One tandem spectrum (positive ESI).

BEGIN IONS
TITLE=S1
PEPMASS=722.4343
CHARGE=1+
60.0452 130 C2H6NO+
86.0971 70 C5H12N+
100.1127 999 C6H14N+
204.1388 101 C13H18NO+
206.1026 46 C8H16NO5+
213.1967 62 C12H25N2O+
241.1915 71 C13H25N2O2+
333.2026 74 C15H29N2O6+
387.2275 46
437.2289 347
446.2874 45 C21H40N3O7+
550.3135 69 C28H44N3O8+
564.3295 52 C29H46N3O8+
592.3237 64 C30H46N3O9+
677.4139 70 C35H57N4O9+ (CH3NO lost)
END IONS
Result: Ion formula probably C36H60N5O10+. tR 677 s.

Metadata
Mass spectrometer: Q Exactive HF
Material: PAINS compound standards
Run type: standard
Title: Native Metabolomics - Chymotrypsin Binding Validation Experiments
Repository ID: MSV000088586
